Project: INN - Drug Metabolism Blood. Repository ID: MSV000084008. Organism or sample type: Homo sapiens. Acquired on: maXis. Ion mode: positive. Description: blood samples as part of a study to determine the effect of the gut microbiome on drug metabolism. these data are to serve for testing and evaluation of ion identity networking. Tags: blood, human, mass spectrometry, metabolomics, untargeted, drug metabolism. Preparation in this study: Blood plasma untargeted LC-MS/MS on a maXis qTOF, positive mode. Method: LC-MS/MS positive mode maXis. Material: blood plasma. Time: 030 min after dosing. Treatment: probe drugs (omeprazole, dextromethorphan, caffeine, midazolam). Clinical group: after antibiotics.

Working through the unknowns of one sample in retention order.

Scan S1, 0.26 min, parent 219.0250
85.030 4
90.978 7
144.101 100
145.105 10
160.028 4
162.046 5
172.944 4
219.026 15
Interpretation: Reads as inorganic or metal-containing ion. A better scan would help confirm this. Estimated probability 0.73.

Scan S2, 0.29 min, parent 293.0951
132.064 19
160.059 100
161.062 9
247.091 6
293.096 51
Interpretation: [M+H]+ of C10H16N2O8, probably EDTA, O=C(O)CN(CCN(CC(=O)O)CC(=O)O)CC(=O)O. Likely class: Carboxylic acids and derivatives. A better scan would help confirm this. Estimated probability 0.88.
Assigned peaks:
- m/z 132.064 C5H10NO3+
- m/z 160.059 C6H10NO4+ (*CCN(CC(=O)O)CC(=O)O)
- m/z 247.091 C9H15N2O6+ (loss of CH2O2)
- m/z 293.096 precursor
Structure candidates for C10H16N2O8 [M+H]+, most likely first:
- EDTA, O=C(O)CN(CCN(CC(=O)O)CC(=O)O)CC(=O)O 0.88
- other 0.12

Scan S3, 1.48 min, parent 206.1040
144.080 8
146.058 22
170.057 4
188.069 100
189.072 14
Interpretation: No formula scored well. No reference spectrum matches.

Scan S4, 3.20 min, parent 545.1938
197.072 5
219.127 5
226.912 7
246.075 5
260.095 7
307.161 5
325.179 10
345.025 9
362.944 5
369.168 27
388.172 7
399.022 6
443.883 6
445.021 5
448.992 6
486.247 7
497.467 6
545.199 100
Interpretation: Best ion formula, uncertain: C26H34NaO11+. A better scan would help confirm this.

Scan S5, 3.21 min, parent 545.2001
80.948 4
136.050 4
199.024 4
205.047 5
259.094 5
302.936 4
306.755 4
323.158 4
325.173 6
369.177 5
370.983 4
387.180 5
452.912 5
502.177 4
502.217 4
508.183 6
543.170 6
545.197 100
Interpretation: Best ion formula, uncertain: C26H34NaO11+.

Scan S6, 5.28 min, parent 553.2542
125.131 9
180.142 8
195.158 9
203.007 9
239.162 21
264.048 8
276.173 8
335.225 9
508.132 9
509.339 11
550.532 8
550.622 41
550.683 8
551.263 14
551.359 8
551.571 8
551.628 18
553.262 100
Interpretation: Low-mass fragments fit 125.131 C9H17+. No formula scored well. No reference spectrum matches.

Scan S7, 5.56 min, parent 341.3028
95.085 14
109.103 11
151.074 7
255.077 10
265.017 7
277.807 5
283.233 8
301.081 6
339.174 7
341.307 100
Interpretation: The ion is C21H41O3+. A better scan would help confirm this.
